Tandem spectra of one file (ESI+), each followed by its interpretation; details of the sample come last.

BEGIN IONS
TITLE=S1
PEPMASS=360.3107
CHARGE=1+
67.055 440 C5H7+
69.070 478 C5H9+
81.070 999 C6H9+
83.086 315 C6H11+
93.070 357 C7H9+
95.086 905 C7H11+
97.101 244 C7H13+
107.086 443 C8H11+
109.101 626 C8H13+
119.086 264 C9H11+
121.101 487
123.117 379 C9H15+
133.101 313 C10H13+
135.117 441 C10H15+
147.117 311 C11H15+
149.133 220 C11H17+
161.133 263 C12H17+
254.089 358
277.215 226
279.232 579 C18H31O2+
286.115 336
295.231 249
END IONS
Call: Ion C20H42NO4+, likely [M+NH4]+ of C20H38O4; structure open. Confidence 0.85. tR 284 s.

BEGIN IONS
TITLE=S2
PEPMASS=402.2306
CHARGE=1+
67.055 162 C5H7+
69.070 90 C5H9+
79.054 95 C6H7+
81.070 281 C6H9+
93.070 199 C7H9+
95.086 269 C7H11+
107.086 170 C8H11+
109.101 163 C8H13+
119.086 89 C9H11+
121.101 344
126.022 644 C2H8NO3S+
133.101 137 C10H13+
135.117 266 C10H15+
145.101 91 C11H13+
147.117 116 C11H15+
149.133 115 C11H17+
159.117 110 C12H15+
249.221 93 C17H29O+
259.205 89 C18H27O+
277.216 999 C18H29O2+
278.219 235
402.231 161 precursor
END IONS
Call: Tentatively the lipid FA 18:3;O amide of taurine (C20H35NO5S, [M+H]+). Confidence 0.62. tR 286 s.

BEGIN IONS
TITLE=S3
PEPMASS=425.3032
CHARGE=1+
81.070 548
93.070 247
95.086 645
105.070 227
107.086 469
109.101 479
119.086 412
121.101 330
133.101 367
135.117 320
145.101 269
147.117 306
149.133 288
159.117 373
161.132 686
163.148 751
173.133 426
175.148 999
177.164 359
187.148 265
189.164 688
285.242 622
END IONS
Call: By mass alone: 147.117 C11H15+, 145.101 C11H13+, 135.117 C10H15+, 133.101 C10H13+, 119.086 C9H11+, 109.101 C8H13+, 107.086 C8H11+, 105.070 C8H9+, 81.070 C6H9+. Formula: undetermined. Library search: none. tR 287 s.

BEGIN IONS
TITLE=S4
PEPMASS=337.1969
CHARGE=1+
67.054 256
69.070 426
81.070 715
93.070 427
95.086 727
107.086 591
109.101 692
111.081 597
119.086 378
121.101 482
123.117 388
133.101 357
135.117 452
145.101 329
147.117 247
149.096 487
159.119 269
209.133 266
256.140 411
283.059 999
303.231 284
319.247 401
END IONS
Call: By mass alone: 147.117 C11H15+, 135.117 C10H15+, 133.101 C10H13+, 123.117 C9H15+, 119.086 C9H11+, 109.101 C8H13+, 107.086 C8H11+, 93.070 C7H9+, 81.070 C6H9+, 69.070 C5H9+, 67.054 C5H7+. Formula: undetermined. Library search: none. tR 287 s.

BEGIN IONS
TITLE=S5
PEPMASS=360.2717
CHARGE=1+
67.055 440 C5H7+
69.070 433 C5H9+
81.070 996 C6H9+
93.070 475 C7H9+
95.086 999 C7H11+
99.080 373 C6H11O+
107.086 442 C8H11+
109.101 765 C8H13+
119.086 362 C9H11+
121.101 618
123.117 390 C9H15+
135.117 496 C10H15+
149.133 340 C11H17+
211.076 350
212.079 406
253.086 479
254.089 706
277.216 407 C18H29O2+
285.112 420
286.115 742
295.231 335
328.125 398
END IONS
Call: Tentative composition C19H38NO5+. Confidence 0.78. tR 288 s.

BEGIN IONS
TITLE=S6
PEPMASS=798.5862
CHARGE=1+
81.071 24
95.087 24
109.102 29
145.101 111 C11H13+
149.135 49
213.168 27
215.180 43 C16H23+
309.223 24
309.257 529 C23H33+
310.261 134
319.248 34
337.252 157 C24H33O+
338.255 37
355.223 26
355.263 490 C24H35O2+
356.267 120
373.274 700 C24H37O3+
374.277 198
391.213 26
391.284 999 C24H39O4+
392.288 283
447.357 25
END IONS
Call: Tentative composition C48H80NO8+. This ion alone may not settle the call. Confidence 0.88. tR 290 s.

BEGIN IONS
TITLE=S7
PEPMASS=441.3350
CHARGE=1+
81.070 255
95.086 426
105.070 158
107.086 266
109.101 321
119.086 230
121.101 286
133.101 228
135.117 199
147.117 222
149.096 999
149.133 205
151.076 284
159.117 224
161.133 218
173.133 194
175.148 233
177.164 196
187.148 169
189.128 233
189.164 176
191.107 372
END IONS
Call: By mass alone: 173.133 C13H17+, 149.133 C11H17+, 147.117 C11H15+, 135.117 C10H15+, 133.101 C10H13+, 119.086 C9H11+, 109.101 C8H13+, 107.086 C8H11+, 105.070 C8H9+, 95.086 C7H11+, 81.070 C6H9+. Tentative formulas, best first: C24H45N2O5+ 0.14. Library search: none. tR 291 s.

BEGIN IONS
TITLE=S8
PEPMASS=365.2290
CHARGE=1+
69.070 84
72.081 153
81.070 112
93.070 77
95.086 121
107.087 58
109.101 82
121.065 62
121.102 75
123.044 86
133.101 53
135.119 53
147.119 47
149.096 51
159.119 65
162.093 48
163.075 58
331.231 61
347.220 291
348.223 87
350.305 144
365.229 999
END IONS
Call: Neutral losses: H2O to 347.220. By mass alone: 133.101 C10H13+, 109.101 C8H13+, 107.087 C8H11+, 95.086 C7H11+, 81.070 C6H9+, 72.081 C4H10N+, 69.070 C5H9+. Formula: undetermined. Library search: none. tR 291 s.

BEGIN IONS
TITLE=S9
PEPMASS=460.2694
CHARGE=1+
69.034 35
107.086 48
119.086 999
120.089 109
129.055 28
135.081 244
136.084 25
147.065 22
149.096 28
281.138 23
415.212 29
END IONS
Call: By mass alone: 119.086 C9H11+. Formula: undetermined. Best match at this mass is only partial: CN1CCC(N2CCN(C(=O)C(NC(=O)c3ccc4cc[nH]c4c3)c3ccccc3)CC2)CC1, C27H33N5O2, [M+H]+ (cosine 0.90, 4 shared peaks). tR 294 s.

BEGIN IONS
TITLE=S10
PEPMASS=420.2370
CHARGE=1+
69.070 377 C5H9+
81.070 525 C6H9+
95.086 513 C7H11+
105.071 216 C8H9+
107.086 411 C8H11+
109.101 325 C8H13+
119.086 440 C9H11+
121.101 258
135.082 263
137.062 559
142.086 230 C7H12NO2+
145.102 231 C11H13+
147.117 297 C11H15+
149.096 999 C10H13O+
159.119 296
173.133 232 C13H17+
184.100 905
228.086 230
327.196 277
334.164 332
402.227 797 C21H33NNaO5+
403.232 241
END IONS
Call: Tentative composition C21H35NNaO6+. This ion alone may not settle the call. Confidence 0.75. tR 295 s.

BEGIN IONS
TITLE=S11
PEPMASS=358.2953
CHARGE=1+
67.055 383 C5H7+
69.070 310 C5H9+
81.070 999 C6H9+
83.086 347 C6H11+
93.070 483 C7H9+
95.086 924 C7H11+
105.070 381 C8H9+
107.086 662 C8H11+
109.101 677 C8H13+
119.086 451 C9H11+
121.101 746
133.101 571 C10H13+
135.117 813 C10H15+
147.117 641 C11H15+
149.096 434 C10H13O+
149.133 462 C11H17+
159.117 272 C12H15+
161.133 723 C12H17+
175.148 321 C13H19+
201.164 302
275.200 808
293.211 649
END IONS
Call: The ion is C20H40NO4+. Class: Fatty Acyls. This scan alone may not settle the call. Confidence 0.96. tR 296 s.

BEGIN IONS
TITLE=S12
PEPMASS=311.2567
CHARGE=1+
55.055 114 C4H7+
67.055 519 C5H7+
69.070 203 C5H9+
79.054 138 C6H7+
81.070 971 C6H9+
83.086 232 C6H11+
93.070 219 C7H9+
95.086 999 C7H11+
97.101 181 C7H13+
105.070 123 C8H9+
107.086 241 C8H11+
109.101 564 C8H13+
119.086 154 C9H11+
121.101 393
123.117 241 C9H15+
133.101 200 C10H13+
135.117 284 C10H15+
147.117 224 C11H15+
161.132 238 C12H17+
261.221 131 C18H29O+
277.216 130 C18H29O2+
279.231 114 C18H31O2+
END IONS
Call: The ion is C19H35O3+. This scan alone may not settle the call. Confidence 0.96. tR 296 s.

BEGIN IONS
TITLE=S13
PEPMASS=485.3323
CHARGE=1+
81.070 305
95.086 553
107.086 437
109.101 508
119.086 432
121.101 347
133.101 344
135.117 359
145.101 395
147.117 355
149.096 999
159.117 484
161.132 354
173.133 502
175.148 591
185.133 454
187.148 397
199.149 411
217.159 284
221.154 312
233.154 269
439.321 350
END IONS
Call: By mass alone: 147.117 C11H15+, 145.101 C11H13+, 135.117 C10H15+, 133.101 C10H13+, 119.086 C9H11+, 109.101 C8H13+, 107.086 C8H11+, 95.086 C7H11+, 81.070 C6H9+. Tentative formulas, best first: C23H49O10+ 0.13. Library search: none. tR 297 s.

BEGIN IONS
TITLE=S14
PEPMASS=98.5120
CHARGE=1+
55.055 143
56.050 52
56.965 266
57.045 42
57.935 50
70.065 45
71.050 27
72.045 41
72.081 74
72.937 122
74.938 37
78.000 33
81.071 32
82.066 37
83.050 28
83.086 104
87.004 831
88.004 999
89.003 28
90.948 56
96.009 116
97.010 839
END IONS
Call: Formula: undetermined. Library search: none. tR 297 s.

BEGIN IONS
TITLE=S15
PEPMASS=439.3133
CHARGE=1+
62.060 169 C2H8NO+
69.070 112 C5H9+
81.070 177 C6H9+
86.097 126 C5H12N+
95.086 298 C7H11+
107.086 140 C8H11+
109.101 227 C8H13+
119.086 128 C9H11+
121.101 218
128.107 334 C7H14NO+
133.101 149 C10H13+
135.117 117 C10H15+
145.134 127 C7H17N2O+
147.117 118 C11H15+
149.096 380 C10H13O+
155.010 194
159.117 113 C12H15+
161.132 115 C12H17+
177.164 187 C13H21+
187.148 108 C14H19+
299.257 999 C18H35O3+
300.261 160
END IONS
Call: Tentative composition C24H43N2O5+. The call may need more than this one scan. Confidence 0.56. tR 298 s.

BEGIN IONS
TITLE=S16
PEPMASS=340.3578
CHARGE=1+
57.070 31 C4H9+
67.055 37 C5H7+
69.070 46 C5H9+
71.086 29 C5H11+
81.070 66 C6H9+
83.086 40 C6H11+
86.097 37 C5H12N+
93.070 51 C7H9+
95.086 76 C7H11+
97.101 27 C7H13+
107.086 47 C8H11+
109.101 53 C8H13+
119.086 27
121.101 43
123.117 31 C9H15+
133.101 33
135.117 45 C10H15+
149.132 31 C11H17+
186.222 57 C12H28N+
200.201 42 C12H26NO+
322.263 47
340.358 999 precursor
END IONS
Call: Tentative composition C22H46NO+. This scan alone may not settle the call. Confidence 0.85. tR 298 s.

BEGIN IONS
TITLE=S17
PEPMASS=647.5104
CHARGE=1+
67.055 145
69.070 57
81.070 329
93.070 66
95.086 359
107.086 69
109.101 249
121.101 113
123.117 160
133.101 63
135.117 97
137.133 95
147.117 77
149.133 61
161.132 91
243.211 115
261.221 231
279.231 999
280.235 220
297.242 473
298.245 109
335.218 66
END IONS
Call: By mass alone: 149.133 C11H17+, 147.117 C11H15+, 137.133 C10H17+, 135.117 C10H15+, 133.101 C10H13+, 123.117 C9H15+, 109.101 C8H13+, 107.086 C8H11+, 95.086 C7H11+, 93.070 C7H9+, 81.070 C6H9+, 69.070 C5H9+, 67.055 C5H7+. Tentative formulas, best first: C35H72N2O6P+ 0.11. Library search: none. tR 299 s.

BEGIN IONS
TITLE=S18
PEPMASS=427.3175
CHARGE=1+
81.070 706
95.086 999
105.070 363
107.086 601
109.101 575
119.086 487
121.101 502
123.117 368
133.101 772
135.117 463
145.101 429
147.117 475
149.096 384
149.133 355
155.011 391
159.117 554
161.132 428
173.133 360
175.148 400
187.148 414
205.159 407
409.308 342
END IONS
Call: Neutral losses: H2O to 409.308. By mass alone: 149.133 C11H17+, 147.117 C11H15+, 145.101 C11H13+, 135.117 C10H15+, 133.101 C10H13+, 123.117 C9H15+, 119.086 C9H11+, 109.101 C8H13+, 107.086 C8H11+, 105.070 C8H9+, 95.086 C7H11+, 81.070 C6H9+. Tentative formulas, best first: C23H43N2O5+ 0.39. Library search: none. tR 299 s.

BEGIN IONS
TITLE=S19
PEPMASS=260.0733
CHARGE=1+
81.070 48 C6H9+
93.070 36
95.086 44
107.086 40 C8H11+
119.086 49 C9H11+
121.101 39
133.101 35
145.101 32
147.117 47
159.026 32
161.132 28
194.061 52 C13H8NO+
195.068 49
200.053 36
225.132 57
228.048 762 C13H10NOS+
229.051 134
243.213 30
245.050 999
246.053 187
247.045 32
260.074 905 precursor
END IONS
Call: Ion C14H14NO2S+, likely [M+H]+ of C14H13NO2S; structure open. Confidence 0.88. tR 299 s.

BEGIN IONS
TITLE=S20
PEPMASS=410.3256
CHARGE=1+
81.070 109 C6H9+
84.081 119
95.086 100 C7H11+
107.086 75 C8H11+
109.101 79 C8H13+
121.101 82
135.117 118 C10H15+
147.117 81 C11H15+
149.133 85 C11H17+
161.132 87 C12H17+
175.148 80 C13H19+
189.164 57 C14H21+
195.138 74 C12H19O2+
215.179 118 C16H23+
221.154 75 C14H21O2+
229.195 59
243.210 63
247.169 70
321.257 60 C24H33+
339.268 128 C24H35O+
357.279 999 C24H37O2+
358.282 308
END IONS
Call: Likely Deoxycholic acid, CC(CCC(=O)O)C1CCC2C3CCC4CC(O)CCC4(C)C3CC(O)C12C or a close isomer (C24H40O4, [M+NH4]+). Class: Steroids and steroid derivatives. Confidence 0.85. tR 300 s.
Chance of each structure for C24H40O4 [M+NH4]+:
  Deoxycholic acid, CC(CCC(=O)O)C1CCC2C3CCC4CC(O)CCC4(C)C3CC(O)C12C, p=0.41
  Hyodeoxycholic acid, CC(CCC(=O)O)C1CCC2C3CC(O)C4CC(O)CCC4(C)C3CCC12C, p=0.08
  ChenoDeoxyCholic acid, CC(CCC(=O)O)C1CCC2C3C(O)CC4CC(O)CCC4(C)C3CCC12C, p=0.08
  CC(CCC(=O)O)C1CCC2C3CCC4CC(O)CCC4(C)C3C(O)CC12C, p=0.04
  11beta,12beta-Dihydroxy-5beta-cholan-24-oic Acid, CC(CCC(=O)O)C1CCC2C3CCC4CCCCC4(C)C3C(O)C(O)C12C, p=0.04
  other, p=0.35

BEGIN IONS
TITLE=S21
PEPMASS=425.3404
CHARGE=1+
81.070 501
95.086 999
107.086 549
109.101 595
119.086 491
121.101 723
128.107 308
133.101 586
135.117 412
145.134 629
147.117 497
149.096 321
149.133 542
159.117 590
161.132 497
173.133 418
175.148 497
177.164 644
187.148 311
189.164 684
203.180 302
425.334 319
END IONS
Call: By mass alone: 149.133 C11H17+, 147.117 C11H15+, 135.117 C10H15+, 133.101 C10H13+, 119.086 C9H11+, 109.101 C8H13+, 107.086 C8H11+, 81.070 C6H9+. Tentative formulas, best first: C24H45N2O4+ 0.17. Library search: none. tR 301 s.

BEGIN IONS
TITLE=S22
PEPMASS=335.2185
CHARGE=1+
67.055 61 C5H7+
69.070 89 C5H9+
81.070 116 C6H9+
93.070 92 C7H9+
95.086 150 C7H11+
105.070 71 C8H9+
107.086 109 C8H11+
109.101 91 C8H13+
119.086 71 C9H11+
121.101 129
133.101 90 C10H13+
135.117 89 C10H15+
145.101 69 C11H13+
147.117 62 C11H15+
157.101 62 C12H13+
159.117 77 C12H15+
185.132 54
211.148 68 C16H19+
213.164 100 C16H21+
227.143 57
319.243 130
335.219 999 precursor
END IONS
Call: Ion C18H32NaO4+, likely [M+Na]+ of C18H32O4; structure open. This ion alone may not settle the call. Confidence 0.78. tR 302 s.

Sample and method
Sample origin: Mus musculus
MS platform: Q-Exactive
Preparation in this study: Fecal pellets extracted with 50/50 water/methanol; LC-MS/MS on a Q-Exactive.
Material: feces
Medium: high-fat diet
Genotype: LDLR knockout
Extract: 50/50 water/methanol
Title: Mouse Fecal Metabolites
Keywords: Mouse, Fecal, Feces
